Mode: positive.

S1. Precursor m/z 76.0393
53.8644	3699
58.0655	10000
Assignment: Ion formula C2H6NO2+; adduct and structure open. This scan alone may not settle the call. Much of the strong signal is not assigned to this ion. Observed at 206 s. Collision energy 40.

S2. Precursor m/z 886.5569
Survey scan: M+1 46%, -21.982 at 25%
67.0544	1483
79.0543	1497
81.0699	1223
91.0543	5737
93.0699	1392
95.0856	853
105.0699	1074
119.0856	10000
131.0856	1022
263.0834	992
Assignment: Small ions: 131.0856 C10H11+, 119.0856 C9H11+, 105.0699 C8H9+, 95.0856 C7H11+, 93.0699 C7H9+, 91.0543 C7H7+, 81.0699 C6H9+, 79.0543 C6H7+, 67.0544 C5H7+. Often a marker: 91.0543 (benzyl or tropylium); isomers are possible. No formula scored well. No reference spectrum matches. Observed at 175 s. Collision energy 40.

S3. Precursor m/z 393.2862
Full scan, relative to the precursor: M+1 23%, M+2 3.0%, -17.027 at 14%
57.0702	849 [C4H9+]
209.1287	797 [C11H17N2O2+]
292.2024	833 [C16H26N3O2+]
293.1863	1423 [C16H25N2O3+]
302.1866	2089 [C19H26O3+•]
358.2494	343
376.2594	10000 [C21H34N3O3+ (NH3 lost)]
Assignment: Tentatively CC(C)(C)C(=O)Nc1cc(NC(=O)C(C)(C)C)cc(NC(=O)C(C)(C)C)c1 (C21H33N3O3, [M+NH4]+). (p = 0.65). Observed at 178 s. Collision energy 40.
Chance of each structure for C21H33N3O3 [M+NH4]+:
CC(C)(C)C(=O)Nc1cc(NC(=O)C(C)(C)C)cc(NC(=O)C(C)(C)C)c1 (0.65)
N-[3,5-bis(2-methylbutanoylamino)phenyl]-2-methylbutanamide, CCC(C)C(=O)Nc1cc(NC(=O)C(C)CC)cc(NC(=O)C(C)CC)c1 (0.05)
none of these (0.30)

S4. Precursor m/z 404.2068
69.0336	1779 [C4H5O+]
71.0492	1313 [C4H7O+]
83.0491	2673 [C5H7O+]
93.0699	1692 [C7H9+]
105.0699	10000 [C8H9+]
121.0648	5146 [C8H9O+]
175.0154	7842
231.0780	1490
275.0681	1974
331.1302	5093
Assignment: Tentatively Cc1ccc(C2OC3COC(c4ccc(C)cc4)OC3C(C(O)CO)O2)cc1 or a related isomer (C22H26O6, [M+NH4]+). (p = 0.51) The spectrum may be mixed. Observed at 188 s. Collision energy 40.
Chance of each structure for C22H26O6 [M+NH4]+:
Cc1ccc(C2OC3COC(c4ccc(C)cc4)OC3C(C(O)CO)O2)cc1 (0.28)
Cc1ccc(C2OCC(C(O)C(O)C3COC(c4ccc(C)cc4)O3)O2)cc1 (0.12)
Cc1ccccc1C1OC2COC(c3ccccc3C)OC2C(C(O)CO)O1 (0.05)
Cc1ccccc1C1(C)OC2COC(c3ccccc3)OC2C(C(O)CO)O1 (0.05)
Cc1ccc(C2OCC(C3OC(c4ccc(C)cc4)OC3C(O)CO)O2)cc1 (0.04)
none of these (0.46)

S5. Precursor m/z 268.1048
59.0494	9985 [C3H7O+]
73.0285	10000 [C3H5O2+]
73.0648	1970 [C4H9O+]
87.0440	1115 [C4H7O2+]
89.0597	3179 [C4H9O2+]
115.0753	1401 [C6H11O2+]
117.0911	976
119.0495	2346
136.0619	3337 [C5H6N5+]
174.0546	2440 [C8H6N4O+•]
Assignment: Tentatively Adenosine, Nc1ncnc2c1ncn2C1OC(CO)C(O)C1O or a related isomer (C10H13N5O4, [M+H]+). (p = 0.52) The spectrum may be mixed. Observed at 200 s. Collision energy 40.
Chance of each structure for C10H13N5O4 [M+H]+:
Adenosine, Nc1ncnc2c1ncn2C1OC(CO)C(O)C1O (0.11)
none of these (0.89)

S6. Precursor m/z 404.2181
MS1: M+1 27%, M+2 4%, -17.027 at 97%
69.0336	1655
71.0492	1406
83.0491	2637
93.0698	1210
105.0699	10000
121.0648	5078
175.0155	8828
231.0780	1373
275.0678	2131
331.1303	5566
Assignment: Small ions: 105.0699 C8H9+, 93.0698 C7H9+. Formula candidates: C19H35NO6P+ (score 0.08, explains 97%). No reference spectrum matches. Observed at 191 s. Collision energy 40.

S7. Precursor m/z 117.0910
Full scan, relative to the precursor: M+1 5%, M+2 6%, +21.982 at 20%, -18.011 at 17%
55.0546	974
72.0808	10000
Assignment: Likely formula C6H12O2 ([M+H]+, ion C6H13O2+). Much of the strong signal is not assigned to this ion. Observed at 209 s. Collision energy 40.

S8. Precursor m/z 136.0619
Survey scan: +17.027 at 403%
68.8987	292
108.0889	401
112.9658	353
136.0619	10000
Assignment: Best ion formula, uncertain: C5H6N5+. Possibly formed in the source. Observed at 201 s. Collision energy 40.

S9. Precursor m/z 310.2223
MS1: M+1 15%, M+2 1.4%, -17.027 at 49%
59.0494	761 [C3H7O+]
101.0597	10000 [C5H9O2+]
Assignment: Best ion formula, uncertain: C14H32NO6+. (p = 0.82). Observed at 193 s. Collision energy 40.

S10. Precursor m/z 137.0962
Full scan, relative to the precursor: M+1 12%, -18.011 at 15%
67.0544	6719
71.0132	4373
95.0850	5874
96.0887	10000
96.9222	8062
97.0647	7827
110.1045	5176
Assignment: Best ion formula, uncertain: C9H13O+. Much of the strong signal is not assigned to this ion. Observed at 200 s. Collision energy 40.

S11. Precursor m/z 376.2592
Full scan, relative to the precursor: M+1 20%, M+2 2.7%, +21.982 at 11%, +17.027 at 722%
57.0702	7529 [C4H9+]
126.0550	916 [C6H8NO2+]
209.1286	4805 [C11H17N2O2+]
210.1121	812 [C11H16NO3+]
218.1292	1440 [C12H16N3O+]
275.1755	2128 [C16H23N2O2+]
292.2020	5132 [C16H26N3O2+ (C5H8O lost)]
293.1858	4170 [C16H25N2O3+ (C5H9N lost)]
302.1865	10000 [C17H24N3O2+ (C4H10O lost)]
376.2592	9897 [C21H34N3O3+ precursor]
Assignment: [M+H]+ of C21H33N3O3, probably CC(C)(C)C(=O)Nc1cc(NC(=O)C(C)(C)C)cc(NC(=O)C(C)(C)C)c1. Class: Benzene and substituted derivatives. (p = 0.74). Observed at 182 s. Collision energy 40.
Chance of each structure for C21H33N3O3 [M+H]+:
CC(C)(C)C(=O)Nc1cc(NC(=O)C(C)(C)C)cc(NC(=O)C(C)(C)C)c1 (0.74)
none of these (0.26)

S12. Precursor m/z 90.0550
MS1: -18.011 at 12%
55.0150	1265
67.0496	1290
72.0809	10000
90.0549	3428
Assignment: Ion formula C3H8NO2+; adduct and structure open. Much of the strong signal is not assigned to this ion. Observed at 185 s. Collision energy 40.

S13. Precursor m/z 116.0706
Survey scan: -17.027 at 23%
70.0652	10000 [C4H8N+ (CH2O2 lost)]
116.0707	2639 [C5H10NO2+ precursor]
Assignment: Tentatively Proline, O=C(O)C1CCCN1 (C5H9NO2, [M+H]+). (p = 0.67). Observed at 186 s. Collision energy 40.
Chance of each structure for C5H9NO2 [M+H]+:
Proline, O=C(O)C1CCCN1 (0.67)
2-(prop-1-enylamino)acetic acid, CC=CNCC(=O)O (0.04)
none of these (0.29)

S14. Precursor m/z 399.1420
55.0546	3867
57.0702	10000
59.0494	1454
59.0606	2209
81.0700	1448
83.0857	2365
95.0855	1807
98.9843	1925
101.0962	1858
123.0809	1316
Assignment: Small ions: 123.0809 C8H11O+, 95.0855 C7H11+, 83.0857 C6H11+, 81.0700 C6H9+, 59.0606 C2H7N2+, 59.0494 C3H7O+, 57.0702 C4H9+, 55.0546 C4H7+. Formula candidates: C20H24NaO7+ (score 0.23, explains 91%). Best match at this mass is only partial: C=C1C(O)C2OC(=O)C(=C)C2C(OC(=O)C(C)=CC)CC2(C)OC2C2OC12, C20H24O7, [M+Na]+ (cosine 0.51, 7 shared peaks). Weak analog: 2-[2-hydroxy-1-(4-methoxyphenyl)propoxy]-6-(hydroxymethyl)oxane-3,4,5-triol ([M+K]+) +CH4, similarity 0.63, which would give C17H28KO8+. The spectrum may be mixed. Observed at 211 s. Collision energy 40.

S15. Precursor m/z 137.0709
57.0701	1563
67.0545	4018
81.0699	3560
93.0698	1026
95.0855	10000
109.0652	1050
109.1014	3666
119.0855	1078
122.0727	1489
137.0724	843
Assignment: Ion formula C7H9N2O+; adduct and structure open. Observed at 206 s. Collision energy 40.

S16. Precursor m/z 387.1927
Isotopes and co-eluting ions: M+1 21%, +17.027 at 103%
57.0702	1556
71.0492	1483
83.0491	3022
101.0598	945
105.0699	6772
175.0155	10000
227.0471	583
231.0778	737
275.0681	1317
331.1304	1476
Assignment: Mass differences fit C4H8 to 331.1304. Formula candidates: C19H32O6P+ (score 0.60, explains 94%). If right, neutral C19H31O6P, [M+H]+. Assuming C19H32O6P+: peaks explained: 331.1304 C15H24O6P+, 275.0681 C11H16O6P+, 231.0778 C10H16O4P+, 227.0471 C10H12O4P+, 175.0155 C6H8O4P+, 105.0699 C8H9+, 101.0598 C5H9O2+, 83.0491 C5H7O+, 71.0492 C4H7O+, 57.0702 C4H9+. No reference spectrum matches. Observed at 192 s. Collision energy 40.

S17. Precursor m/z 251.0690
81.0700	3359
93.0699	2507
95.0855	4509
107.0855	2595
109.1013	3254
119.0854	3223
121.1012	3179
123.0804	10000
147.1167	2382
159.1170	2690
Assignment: Small ions: 109.1013 C8H13+, 107.0855 C8H11+, 95.0855 C7H11+, 93.0699 C7H9+, 81.0700 C6H9+. No formula scored well. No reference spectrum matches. The spectrum may be mixed. Observed at 193 s. Collision energy 40.

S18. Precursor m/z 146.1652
58.0654	686 [C3H8N+ (C4H12N2 lost)]
62.9292	667
72.0809	10000 [C4H10N+ (C3H10N2 lost)]
86.0963	4890 [C5H12N+ (C2H8N2 lost)]
100.0757	1399
112.1121	2386
121.9659	1099
123.9643	1880
128.0700	525
129.1383	785 [C7H17N2+ (NH3 lost)]
Assignment: [M+H]+ of C7H19N3; probably spermidine, NCCCCNCCCN or a near isomer. Class: Organonitrogen compounds. (p = 0.90) The spectrum may be mixed. Observed at 203 s. Collision energy 40.
Chance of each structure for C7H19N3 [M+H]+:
spermidine, NCCCCNCCCN (0.49)
none of these (0.51)

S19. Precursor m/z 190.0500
121.0285	917 [C7H5O2+ (C3H3NO lost)]
149.0234	10000 [C8H5O3+ (C2H3N lost)]
Assignment: Best ion formula, uncertain: C10H8NO3+. (p = 0.57). Observed at 187 s. Collision energy 40.

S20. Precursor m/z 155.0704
55.0546	2306 [C4H7+]
57.0338	1588 [C3H5O+ (C5H6O2 lost)]
67.0543	2166 [C5H7+ (C3H4O3 lost)]
69.0700	1674 [C5H9+ (C3H2O3 lost)]
81.0700	4414 [C6H9+ (C2H2O3 lost)]
95.0855	10000
97.0648	4983 [C6H9O+ (C2H2O2 lost)]
109.1012	3420
113.0959	2720
137.0962	2556
Assignment: Likely formula C8H10O3 ([M+H]+, ion C8H11O3+). (p = 0.73) The spectrum may be mixed. Observed at 195 s. Collision energy 40.

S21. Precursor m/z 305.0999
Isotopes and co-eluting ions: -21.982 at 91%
57.0701	4709 [C4H9+]
69.0699	9028 [C5H9+]
85.0649	5264 [C5H9O+]
95.0858	6738 [C7H11+]
97.0648	10000 [C6H9O+]
107.0856	5337 [C8H11+]
115.0761	4954 [C6H11O2+]
121.1008	6411 [C9H13+]
181.1008	5342
191.1071	6772 [C12H15O2+]
Assignment: Tentatively diethyl 2,5-dioxobicyclo[2.2.2]octane-1,4-dicarboxylate, CCOC(=O)C12CCC(C(=O)OCC)(CC1=O)C(=O)C2 (C14H18O6, [M+Na]+). (p = 0.59). Observed at 213 s. Collision energy 40.
Chance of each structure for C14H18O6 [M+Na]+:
diethyl 2,5-dioxobicyclo[2.2.2]octane-1,4-dicarboxylate, CCOC(=O)C12CCC(C(=O)OCC)(CC1=O)C(=O)C2 (0.59)
none of these (0.41)

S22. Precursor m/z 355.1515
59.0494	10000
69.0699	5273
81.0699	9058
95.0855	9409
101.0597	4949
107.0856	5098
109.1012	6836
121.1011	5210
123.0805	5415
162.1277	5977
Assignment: Small ions: 162.1277 C11H16N+, 121.1011 C9H13+, 109.1012 C8H13+, 107.0856 C8H11+, 95.0855 C7H11+, 81.0699 C6H9+, 69.0699 C5H9+, 59.0494 C3H7O+. Formula candidates: C16H23N2O7+ (score 0.17, explains 100%). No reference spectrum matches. The spectrum may be mixed. Observed at 195 s. Collision energy 40.

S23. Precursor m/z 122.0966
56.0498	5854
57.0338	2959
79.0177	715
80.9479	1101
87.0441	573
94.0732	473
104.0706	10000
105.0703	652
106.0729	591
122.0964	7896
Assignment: Ion formula C8H12N+; adduct and structure open. The spectrum may be mixed. Observed at 201 s. Collision energy 40.

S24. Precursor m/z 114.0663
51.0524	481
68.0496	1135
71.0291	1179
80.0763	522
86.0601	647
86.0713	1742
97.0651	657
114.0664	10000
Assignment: Ion formula C4H8N3O+; adduct and structure open. Observed at 203 s. Collision energy 40.

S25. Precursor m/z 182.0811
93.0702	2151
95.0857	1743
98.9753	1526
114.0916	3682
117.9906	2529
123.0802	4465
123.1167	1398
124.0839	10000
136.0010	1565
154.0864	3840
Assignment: Best ion formula, uncertain: C9H12NO3+. The spectrum may be mixed. Observed at 196 s. Collision energy 40.

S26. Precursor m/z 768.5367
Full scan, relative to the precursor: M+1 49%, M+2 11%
293.1861	491 [C16H25N2O3+]
302.1867	574 [C17H24N3O2+]
376.2593	10000 [C21H34N3O3+]
Assignment: Tentatively CC(C)(C)C(=O)Nc1cc(NC(=O)C(C)(C)C)cc(NC(=O)C(C)(C)C)c1 (C21H33N3O3, [2M+NH4]+). Another ion of the same compound would help confirm this. (p = 0.63). Observed at 182 s. Collision energy 40.

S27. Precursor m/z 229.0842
81.0699	7992 [C6H9+]
93.0699	6757 [C7H9+]
95.0856	10000 [C7H11+]
97.0648	4870 [C6H9O+]
107.0856	5448 [C8H11+]
109.1012	7005 [C8H13+]
123.0807	4555 [C8H11O+]
123.1171	4544
133.1010	4506 [C10H13+ (C2HNaO3 lost)]
147.1170	5340
Assignment: Best ion formula, uncertain: C12H14NaO3+. (p = 0.76) The spectrum may be mixed. Observed at 205 s. Collision energy 40.

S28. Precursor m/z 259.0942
55.0546	5176 [C4H7+]
69.0700	5352 [C5H9+]
81.0699	5562 [C6H9+]
83.0856	4656 [C6H11+]
91.0542	4060 [C7H7+]
95.0855	5312 [C7H11+]
97.1012	4612 [C7H13+]
109.1012	3777 [C8H13+]
123.0806	3833 [C8H11O+]
218.1541	10000
Assignment: Best ion formula, uncertain: C13H16NaO4+. The call may need more than this one scan. (p = 0.71) The spectrum may be mixed. Observed at 196 s. Collision energy 40.

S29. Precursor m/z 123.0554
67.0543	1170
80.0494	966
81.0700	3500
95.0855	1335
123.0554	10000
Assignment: Ion formula C6H7N2O+; adduct and structure open. The spectrum may be mixed. Observed at 198 s. Collision energy 40.

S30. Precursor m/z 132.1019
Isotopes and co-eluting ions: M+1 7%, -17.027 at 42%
69.0700	582 [C5H9+ (CH5NO2 lost)]
86.0964	10000 [C5H12N+ (CH2O2 lost)]
Assignment: Likely formula C6H13NO2 ([M+H]+, ion C6H14NO2+). (p = 0.75). Observed at 195 s. Collision energy 40.
Chance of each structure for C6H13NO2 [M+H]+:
Leucine, CC(C)CC(N)C(=O)O (0.30)
Isoleucine, CCC(C)C(N)C(=O)O (0.06)
none of these (0.64)

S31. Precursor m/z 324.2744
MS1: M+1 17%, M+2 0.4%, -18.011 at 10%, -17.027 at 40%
57.0702	1578 [C4H9+]
59.0495	10000 [C3H7O+]
101.0597	1619 [C5H9O2+]
115.1118	316
Assignment: Likely formula C16H34O5 ([M+NH4]+, ion C16H38NO5+). (p = 0.94). Observed at 188 s. Collision energy 40.
Chance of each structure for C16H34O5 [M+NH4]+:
CCCCOCC(C)OCC(C)OCC(C)OCC(C)O (0.30)
3-[3-[3-(3-butoxypropoxy)propoxy]propoxy]propan-1-ol, CCCCOCCCOCCCOCCCOCCCO (0.21)
2-[2-[2-(2-butoxypropoxy)propoxy]propoxy]propan-1-ol, CCCCOC(C)COC(C)COC(C)COC(C)CO (0.07)
none of these (0.42)

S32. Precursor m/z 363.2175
57.0702	6357 [C4H9+]
67.0544	6968 [C5H7+]
69.0700	7065 [C5H9+]
81.0699	10000 [C6H9+]
93.0699	4968 [C7H9+]
95.0856	9141 [C7H11+]
109.1013	6763 [C8H13+]
123.1170	4470 [C9H15+]
157.1014	4414 [C12H13+]
251.0470	7671
Assignment: Likely formula C21H30O5 ([M+H]+, ion C21H31O5+). (p = 0.86). Observed at 178 s. Collision energy 40.

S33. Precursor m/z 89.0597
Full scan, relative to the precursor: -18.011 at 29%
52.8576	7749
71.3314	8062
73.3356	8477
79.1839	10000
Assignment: Best ion formula, uncertain: C4H9O2+. This scan alone may not settle the call. Much of the strong signal is not assigned to this ion. Observed at 203 s. Collision energy 40.

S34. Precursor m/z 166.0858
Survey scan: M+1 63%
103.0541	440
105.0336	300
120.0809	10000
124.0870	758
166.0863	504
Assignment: Mass differences fit CH2O2 to 120.0809. Small ions: 124.0870 C6H10N3+, 120.0809 C8H10N+. Often a marker: 120.0809 (phenylalanine immonium); isomers are possible. No formula scored well. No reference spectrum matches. Observed at 223 s. Collision energy 40.

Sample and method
Source: Mus musculus
MS platform: Thermo Q Exactive Plus Orbitrap
Study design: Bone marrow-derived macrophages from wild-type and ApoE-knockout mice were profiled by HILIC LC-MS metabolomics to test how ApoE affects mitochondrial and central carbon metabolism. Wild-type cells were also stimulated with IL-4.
Run details: genotype: wild type; material: bone marrow-derived macrophages; treatment: untreated; chromatography: HILIC; XBridge Amide (100 x 4.6mm, 3.5um)
Dataset: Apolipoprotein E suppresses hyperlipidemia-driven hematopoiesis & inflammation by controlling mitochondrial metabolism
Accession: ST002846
